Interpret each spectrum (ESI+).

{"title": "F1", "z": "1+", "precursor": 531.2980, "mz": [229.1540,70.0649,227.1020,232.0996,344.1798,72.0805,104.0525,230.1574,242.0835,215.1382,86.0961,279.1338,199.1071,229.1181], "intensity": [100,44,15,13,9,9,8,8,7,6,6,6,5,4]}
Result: Fragments with one fitting formula: 86.0961 C5H12N+, 72.0805 C4H10N+, 70.0649 C4H8N+. Formula candidates: C28H43N4O4S+ (91% of fragment height). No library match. Elutes at 577 s.

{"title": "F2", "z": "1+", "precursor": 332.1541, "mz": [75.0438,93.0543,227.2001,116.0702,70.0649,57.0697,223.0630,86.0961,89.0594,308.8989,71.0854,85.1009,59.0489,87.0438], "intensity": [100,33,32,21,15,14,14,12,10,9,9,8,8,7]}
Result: Fragments with one fitting formula: 116.0702 C5H10NO2+, 93.0543 C3H9O3+, 89.0594 C4H9O2+, 87.0438 C4H7O2+, 86.0961 C5H12N+, 85.1009 C6H13+, 75.0438 C3H7O2+, 71.0854 C5H11+, 70.0649 C4H8N+, 59.0489 C3H7O+, 57.0697 C4H9+. No confident formula. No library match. Elutes at 578 s.

{"title": "F3", "z": "1+", "precursor": 487.2533, "mz": [229.1540,70.0649,104.0525,232.0995,215.1384,230.1579,217.1329,273.1588,242.0841,260.0944,245.1644,374.2060,148.0752,194.0807], "intensity": [100,57,24,19,9,7,6,4,4,4,4,3,3,3], "annotation": ["C11H21N2O3+","C4H8N+","","C16H12N2+•","C10H19N2O3+","","C13H17N2O+","","","","","","",""]}
Result: Likely formula C25H34N4O6 ([M+H]+, ion C25H35N4O6+). Elutes at 578 s.
Ranked candidates for C25H34N4O6 [M+H]+: CCC(C)C(NC(=O)C1CCCN1C(=O)C(Cc1ccccc1)NC(=O)C1CCC(=O)N1)C(=O)O (in silico): 7%; CC(C)CC(NC(=O)C1CCCN1C(=O)C(Cc1ccccc1)NC(=O)C1CCC(=O)N1)C(=O)O (in silico): 6%; other: 87%

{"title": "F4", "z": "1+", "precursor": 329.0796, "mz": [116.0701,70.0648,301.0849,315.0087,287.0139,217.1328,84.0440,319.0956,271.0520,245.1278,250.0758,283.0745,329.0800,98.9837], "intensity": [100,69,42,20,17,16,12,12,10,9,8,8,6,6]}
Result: Mass differences fit CO to 301.0849. Fragments with one fitting formula: 116.0701 C5H10NO2+, 84.0440 C4H6NO+, 70.0648 C4H8N+. Formula candidates: C15H19Cl2N2O2+ (62% of fragment height). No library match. Elutes at 585 s.

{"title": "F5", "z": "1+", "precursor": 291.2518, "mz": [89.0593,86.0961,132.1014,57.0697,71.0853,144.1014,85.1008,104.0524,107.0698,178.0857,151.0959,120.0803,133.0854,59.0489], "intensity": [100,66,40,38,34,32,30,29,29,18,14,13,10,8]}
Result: Fragments with one fitting formula: 151.0959 C6H15O4+, 133.0854 C6H13O3+, 107.0698 C4H11O3+, 89.0593 C4H9O2+, 86.0961 C5H12N+, 85.1008 C6H13+, 71.0853 C5H11+, 59.0489 C3H7O+, 57.0697 C4H9+. No confident formula. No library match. Elutes at 588 s.

{"title": "F6", "z": "1+", "precursor": 611.4098, "mz": [197.1278,70.0649,169.1330,312.1910,352.2222,86.0961,116.0701,255.1697,72.0805,89.0594,310.2119,211.1435,229.1537,133.0856], "intensity": [100,41,38,35,32,27,21,19,9,9,9,8,6,6], "annotation": ["C10H17N2O2+","C4H8N+","C9H17N2O+","C15H26N3O4+","C18H30N3O4+","C5H12N+","C5H10NO2+","C13H23N2O3+","C4H10N+","","C16H28N3O3+","C11H19N2O2+","C11H21N2O3+",""]}
Result: Likely formula C30H51N5O7 ([M+NH4]+, ion C30H55N6O7+). Class: Polypeptides. Elutes at 588 s.

{"title": "F7", "z": "1+", "precursor": 247.1067, "mz": [188.0699,201.1015,70.0648,159.0910,120.0803,121.0836,130.0646,71.0682,89.0593,205.0964,57.0697,71.0852,218.1364,107.0699], "intensity": [100,77,64,56,55,42,26,22,21,18,17,16,14,14], "annotation": ["C11H10NO2+ (C2H5NO lost)","C12H13N2O+ (CH2O2 lost)","C4H8N+ (C9H7NO3 lost)","C10H11N2+ (C3H4O3 lost)","C8H10N+ (C5H5NO3 lost)","","C9H8N+ (C4H7NO3 lost)","","","C11H13N2O2+ (C2H2O lost)","C4H9+ (C9H6N2O3 lost)","C5H11+ (C8H4N2O3 lost)","",""]}
Result: Tentatively N-Acetyltryptophan, CC(=O)NC(Cc1c[nH]c2ccccc12)C(=O)O or a related isomer (C13H14N2O3, [M+H]+). Elutes at 589 s.
Ranked candidates for C13H14N2O3 [M+H]+: N-Acetyltryptophan, CC(=O)NC(Cc1c[nH]c2ccccc12)C(=O)O: 10%; other: 90%

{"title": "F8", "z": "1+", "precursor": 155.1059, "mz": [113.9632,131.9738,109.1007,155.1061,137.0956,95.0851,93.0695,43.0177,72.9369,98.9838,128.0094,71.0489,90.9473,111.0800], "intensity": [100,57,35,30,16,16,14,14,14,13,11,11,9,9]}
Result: Likely formula C9H14O2 ([M+H]+, ion C9H15O2+). Much of the strong signal is not assigned to this ion. Elutes at 589 s.

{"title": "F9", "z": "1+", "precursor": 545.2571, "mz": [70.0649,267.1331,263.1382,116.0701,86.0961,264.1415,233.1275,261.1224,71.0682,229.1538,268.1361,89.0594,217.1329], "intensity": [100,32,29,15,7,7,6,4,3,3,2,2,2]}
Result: Fragments with one fitting formula: 116.0701 C5H10NO2+, 86.0961 C5H12N+, 70.0649 C4H8N+. No confident formula. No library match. Elutes at 592 s.

{"title": "F10", "z": "1+", "precursor": 576.3481, "mz": [229.1540,70.0649,72.0805,230.1574,211.1432,89.0594,136.0749,116.0700,223.1546,251.1500,86.0961,183.1487,252.1530,212.1469], "intensity": [100,41,27,8,8,8,7,6,6,6,6,6,5,4], "annotation": ["C11H21N2O3+","C4H8N+","C4H10N+","","C11H19N2O2+","","C8H10NO+","C5H10NO2+","C11H19N4O+","C12H19N4O2+","C5H12N+","C10H19N2O+","",""]}
Result: Ion formula probably C28H46N7O6+. Elutes at 592 s.

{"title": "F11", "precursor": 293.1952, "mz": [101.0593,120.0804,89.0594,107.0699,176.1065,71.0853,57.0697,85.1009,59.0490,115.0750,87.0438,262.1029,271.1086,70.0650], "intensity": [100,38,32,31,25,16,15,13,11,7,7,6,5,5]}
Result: Fragments with one fitting formula: 120.0804 C8H10N+, 115.0750 C6H11O2+, 107.0699 C4H11O3+, 101.0593 C5H9O2+, 89.0594 C4H9O2+, 87.0438 C4H7O2+, 85.1009 C6H13+, 71.0853 C5H11+, 59.0490 C3H7O+, 57.0697 C4H9+. No confident formula. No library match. Elutes at 593 s.

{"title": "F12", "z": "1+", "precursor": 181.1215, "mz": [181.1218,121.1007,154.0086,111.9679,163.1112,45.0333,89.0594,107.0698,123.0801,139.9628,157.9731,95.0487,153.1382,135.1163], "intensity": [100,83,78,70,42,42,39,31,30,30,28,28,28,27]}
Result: Likely formula C11H16O2 ([M+H]+, ion C11H17O2+). Elutes at 594 s.

{"title": "F13", "z": "1+", "precursor": 623.3375, "mz": [229.1539,70.0649,527.1917,212.1023,281.1487,309.1433,481.1867,89.0594,167.0810,230.1575,217.1325,183.1486,395.1899,350.1716], "intensity": [100,96,37,31,21,12,9,8,7,6,6,5,5,5], "annotation": ["C11H21N2O3+","C4H8N+","","C9H14N3O3+","C14H21N2O4+","C15H21N2O5+","","C4H9O2+","C8H11N2O2+","","C13H17N2O+","C10H19N2O+","C18H27N4O6+",""]}
Result: Ion formula probably C29H47N6O9+. A better scan would help confirm this. Elutes at 596 s.

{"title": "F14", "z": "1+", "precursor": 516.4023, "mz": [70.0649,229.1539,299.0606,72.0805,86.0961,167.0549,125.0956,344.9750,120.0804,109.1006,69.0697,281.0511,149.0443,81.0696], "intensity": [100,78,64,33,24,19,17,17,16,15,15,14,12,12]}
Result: Fragments with one fitting formula: 149.0443 C5H9O5+, 125.0956 C8H13O+, 120.0804 C8H10N+, 109.1006 C8H13+, 86.0961 C5H12N+, 81.0696 C6H9+, 72.0805 C4H10N+, 70.0649 C4H8N+, 69.0697 C5H9+. No confident formula. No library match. Elutes at 599 s.

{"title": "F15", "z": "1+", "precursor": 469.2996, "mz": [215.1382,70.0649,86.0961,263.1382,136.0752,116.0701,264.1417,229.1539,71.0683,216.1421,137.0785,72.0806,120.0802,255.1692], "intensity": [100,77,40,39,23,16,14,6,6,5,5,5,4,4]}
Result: Fragments with one fitting formula: 136.0752 C8H10NO+, 116.0701 C5H10NO2+, 86.0961 C5H12N+, 70.0649 C4H8N+. No confident formula. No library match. Elutes at 601 s.

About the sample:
Organism or sample type: Archangium primigenium
Instrument: Orbitrap Fusion
Sample metadata: method: Orbitrap Fusion
Project: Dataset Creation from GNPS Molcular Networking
